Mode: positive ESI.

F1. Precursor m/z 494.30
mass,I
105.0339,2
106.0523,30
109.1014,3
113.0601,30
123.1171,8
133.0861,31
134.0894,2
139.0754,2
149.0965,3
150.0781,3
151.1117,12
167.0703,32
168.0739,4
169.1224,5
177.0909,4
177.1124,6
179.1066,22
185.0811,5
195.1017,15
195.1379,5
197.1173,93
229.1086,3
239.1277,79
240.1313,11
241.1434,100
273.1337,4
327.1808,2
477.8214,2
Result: Fragments with one fitting formula: 123.1171 C9H15+, 113.0601 C6H9O2+. It comes off at 9.5 min.

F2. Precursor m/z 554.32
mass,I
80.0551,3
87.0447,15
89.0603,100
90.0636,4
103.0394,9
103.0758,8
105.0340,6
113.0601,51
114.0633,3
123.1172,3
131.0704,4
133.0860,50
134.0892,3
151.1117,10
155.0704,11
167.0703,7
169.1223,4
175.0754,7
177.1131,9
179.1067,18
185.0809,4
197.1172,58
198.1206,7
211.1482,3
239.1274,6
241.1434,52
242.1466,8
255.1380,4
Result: Fragments with one fitting formula: 113.0601 C6H9O2+, 103.0758 C5H11O2+, 103.0394 C4H7O3+, 89.0603 C4H9O2+, 87.0447 C4H7O2+. Possible markers: 89.0603 (polyethylene glycol unit). It comes off at 9.5 min.

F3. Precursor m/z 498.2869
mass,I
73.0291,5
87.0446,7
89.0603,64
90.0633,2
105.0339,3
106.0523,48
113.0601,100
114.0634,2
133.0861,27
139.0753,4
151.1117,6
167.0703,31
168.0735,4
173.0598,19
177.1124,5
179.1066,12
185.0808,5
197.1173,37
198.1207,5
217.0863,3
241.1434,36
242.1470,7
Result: Fragments with one fitting formula: 113.0601 C6H9O2+, 89.0603 C4H9O2+, 87.0446 C4H7O2+. Possible markers: 89.0603 (polyethylene glycol unit). It comes off at 9.5 min.

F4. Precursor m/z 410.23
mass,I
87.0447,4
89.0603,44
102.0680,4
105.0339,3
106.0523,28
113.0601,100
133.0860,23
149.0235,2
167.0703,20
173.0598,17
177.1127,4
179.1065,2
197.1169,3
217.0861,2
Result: Fragments with one fitting formula: 113.0601 C6H9O2+, 89.0603 C4H9O2+. Possible markers: 89.0603 (polyethylene glycol unit). It comes off at 9.5 min.

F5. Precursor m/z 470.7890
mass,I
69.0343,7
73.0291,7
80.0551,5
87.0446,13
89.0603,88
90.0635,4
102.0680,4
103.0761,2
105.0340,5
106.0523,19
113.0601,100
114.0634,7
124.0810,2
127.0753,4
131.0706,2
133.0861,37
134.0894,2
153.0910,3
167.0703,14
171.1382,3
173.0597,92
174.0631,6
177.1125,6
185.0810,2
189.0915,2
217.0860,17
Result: Fragments with one fitting formula: 113.0601 C6H9O2+, 89.0603 C4H9O2+, 87.0446 C4H7O2+, 73.0291 C3H5O2+, 69.0343 C4H5O+. Possible markers: 89.0603 (polyethylene glycol unit). It comes off at 9.6 min.

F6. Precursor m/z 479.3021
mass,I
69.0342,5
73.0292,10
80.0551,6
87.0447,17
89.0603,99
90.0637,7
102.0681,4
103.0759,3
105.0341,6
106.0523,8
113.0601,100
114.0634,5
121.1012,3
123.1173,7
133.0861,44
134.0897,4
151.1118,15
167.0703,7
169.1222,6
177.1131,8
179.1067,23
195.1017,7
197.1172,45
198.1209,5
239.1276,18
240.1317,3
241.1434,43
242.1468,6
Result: Fragments with one fitting formula: 123.1173 C9H15+, 113.0601 C6H9O2+, 89.0603 C4H9O2+, 87.0447 C4H7O2+, 73.0292 C3H5O2+, 69.0342 C4H5O+. Possible markers: 89.0603 (polyethylene glycol unit). It comes off at 9.6 min.

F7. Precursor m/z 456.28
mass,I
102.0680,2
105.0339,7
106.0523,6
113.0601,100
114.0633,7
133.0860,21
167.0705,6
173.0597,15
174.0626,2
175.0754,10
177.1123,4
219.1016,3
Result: Fragments with one fitting formula: 113.0601 C6H9O2+. It comes off at 9.7 min.

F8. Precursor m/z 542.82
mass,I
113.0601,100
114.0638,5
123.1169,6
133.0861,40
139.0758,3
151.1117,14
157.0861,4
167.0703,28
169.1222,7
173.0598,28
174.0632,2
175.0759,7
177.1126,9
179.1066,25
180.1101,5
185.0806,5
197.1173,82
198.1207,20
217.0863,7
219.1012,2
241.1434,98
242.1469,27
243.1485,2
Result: Fragments with one fitting formula: 123.1169 C9H15+, 113.0601 C6H9O2+. It comes off at 9.7 min.

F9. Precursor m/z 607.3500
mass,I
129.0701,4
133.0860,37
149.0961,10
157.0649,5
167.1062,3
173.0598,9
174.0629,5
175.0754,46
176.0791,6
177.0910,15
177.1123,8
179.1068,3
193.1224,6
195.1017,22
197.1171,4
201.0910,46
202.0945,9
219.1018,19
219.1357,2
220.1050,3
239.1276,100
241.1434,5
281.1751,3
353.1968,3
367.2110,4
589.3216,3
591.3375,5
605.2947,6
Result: Unassigned. It comes off at 9.7 min.

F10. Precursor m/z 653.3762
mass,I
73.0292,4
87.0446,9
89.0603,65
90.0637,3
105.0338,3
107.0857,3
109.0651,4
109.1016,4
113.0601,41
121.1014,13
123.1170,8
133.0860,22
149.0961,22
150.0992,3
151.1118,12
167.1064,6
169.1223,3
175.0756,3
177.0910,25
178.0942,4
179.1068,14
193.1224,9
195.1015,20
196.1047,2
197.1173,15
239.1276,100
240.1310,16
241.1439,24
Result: Fragments with one fitting formula: 123.1170 C9H15+, 121.1014 C9H13+, 113.0601 C6H9O2+, 89.0603 C4H9O2+, 87.0446 C4H7O2+. Possible markers: 89.0603 (polyethylene glycol unit). It comes off at 9.8 min.

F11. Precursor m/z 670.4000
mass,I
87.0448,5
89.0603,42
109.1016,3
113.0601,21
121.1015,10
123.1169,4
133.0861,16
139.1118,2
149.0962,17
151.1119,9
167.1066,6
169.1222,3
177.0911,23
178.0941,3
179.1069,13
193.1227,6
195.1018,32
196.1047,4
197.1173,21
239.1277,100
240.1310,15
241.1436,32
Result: Fragments with one fitting formula: 121.1015 C9H13+, 113.0601 C6H9O2+, 89.0603 C4H9O2+. Possible markers: 89.0603 (polyethylene glycol unit). It comes off at 9.8 min.

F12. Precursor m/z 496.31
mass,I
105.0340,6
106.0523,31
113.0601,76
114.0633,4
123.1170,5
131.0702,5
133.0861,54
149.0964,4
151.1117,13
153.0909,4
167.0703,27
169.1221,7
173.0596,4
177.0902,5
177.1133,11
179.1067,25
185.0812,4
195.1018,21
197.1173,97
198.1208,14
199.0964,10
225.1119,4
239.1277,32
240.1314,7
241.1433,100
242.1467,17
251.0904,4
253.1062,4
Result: Fragments with one fitting formula: 123.1170 C9H15+, 113.0601 C6H9O2+. It comes off at 9.8 min.

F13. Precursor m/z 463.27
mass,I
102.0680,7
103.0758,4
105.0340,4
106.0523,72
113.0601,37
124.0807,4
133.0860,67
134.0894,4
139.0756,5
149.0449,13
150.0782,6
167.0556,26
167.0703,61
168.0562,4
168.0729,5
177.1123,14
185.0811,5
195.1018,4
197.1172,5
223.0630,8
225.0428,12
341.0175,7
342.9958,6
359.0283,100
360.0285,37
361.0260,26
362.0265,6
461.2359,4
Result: Fragments with one fitting formula: 150.0782 C6H8N5+, 113.0601 C6H9O2+. It comes off at 9.8 min.

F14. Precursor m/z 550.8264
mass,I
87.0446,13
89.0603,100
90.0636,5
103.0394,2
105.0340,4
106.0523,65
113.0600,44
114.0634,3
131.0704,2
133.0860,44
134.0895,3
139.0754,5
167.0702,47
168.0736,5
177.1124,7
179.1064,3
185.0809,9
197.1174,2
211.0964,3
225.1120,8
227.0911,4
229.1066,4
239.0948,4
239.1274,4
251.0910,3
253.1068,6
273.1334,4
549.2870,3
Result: Fragments with one fitting formula: 113.0600 C6H9O2+, 89.0603 C4H9O2+, 87.0446 C4H7O2+. Possible markers: 89.0603 (polyethylene glycol unit). It comes off at 9.8 min.

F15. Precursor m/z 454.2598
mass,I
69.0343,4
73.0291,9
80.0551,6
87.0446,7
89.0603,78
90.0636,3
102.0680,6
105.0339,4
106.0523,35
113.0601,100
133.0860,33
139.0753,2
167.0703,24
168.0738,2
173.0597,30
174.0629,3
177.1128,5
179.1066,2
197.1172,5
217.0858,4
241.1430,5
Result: Fragments with one fitting formula: 113.0601 C6H9O2+, 89.0603 C4H9O2+, 87.0446 C4H7O2+, 73.0291 C3H5O2+. Possible markers: 89.0603 (polyethylene glycol unit). It comes off at 9.8 min.

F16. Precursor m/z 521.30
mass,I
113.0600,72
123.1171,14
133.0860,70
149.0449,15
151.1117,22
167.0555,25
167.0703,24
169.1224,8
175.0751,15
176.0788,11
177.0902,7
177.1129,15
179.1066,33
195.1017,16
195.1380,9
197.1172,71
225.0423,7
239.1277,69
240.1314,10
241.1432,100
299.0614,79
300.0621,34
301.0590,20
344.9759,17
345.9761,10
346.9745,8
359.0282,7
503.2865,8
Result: Fragments with one fitting formula: 123.1171 C9H15+, 113.0600 C6H9O2+. It comes off at 9.8 min.

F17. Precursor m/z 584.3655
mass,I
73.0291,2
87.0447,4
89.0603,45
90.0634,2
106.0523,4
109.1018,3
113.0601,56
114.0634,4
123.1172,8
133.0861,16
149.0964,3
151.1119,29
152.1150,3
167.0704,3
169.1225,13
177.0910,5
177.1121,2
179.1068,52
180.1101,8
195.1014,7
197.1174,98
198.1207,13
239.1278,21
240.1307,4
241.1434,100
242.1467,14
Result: Fragments with one fitting formula: 123.1172 C9H15+, 113.0601 C6H9O2+, 89.0603 C4H9O2+. Possible markers: 89.0603 (polyethylene glycol unit). It comes off at 9.8 min.

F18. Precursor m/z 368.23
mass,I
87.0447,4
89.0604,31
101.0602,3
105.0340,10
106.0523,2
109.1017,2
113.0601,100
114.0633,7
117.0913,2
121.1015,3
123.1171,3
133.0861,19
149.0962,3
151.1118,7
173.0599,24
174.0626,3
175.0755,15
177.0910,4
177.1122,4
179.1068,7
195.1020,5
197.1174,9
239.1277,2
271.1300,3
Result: Fragments with one fitting formula: 113.0601 C6H9O2+, 89.0604 C4H9O2+. Possible markers: 89.0604 (polyethylene glycol unit). It comes off at 9.8 min.

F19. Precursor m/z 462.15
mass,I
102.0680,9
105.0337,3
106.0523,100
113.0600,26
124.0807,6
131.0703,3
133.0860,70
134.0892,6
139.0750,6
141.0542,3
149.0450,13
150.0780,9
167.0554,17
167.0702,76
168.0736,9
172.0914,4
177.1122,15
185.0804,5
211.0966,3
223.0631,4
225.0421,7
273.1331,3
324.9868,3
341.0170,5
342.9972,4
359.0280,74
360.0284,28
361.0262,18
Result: Likely siloxane background ion. It comes off at 9.9 min.

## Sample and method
Sample origin: Theonella swinhoei
Instrument: Q Exactive
Preparation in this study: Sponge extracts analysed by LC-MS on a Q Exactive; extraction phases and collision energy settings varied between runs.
Project: Theonella swinhoei (white chemotype)
MassIVE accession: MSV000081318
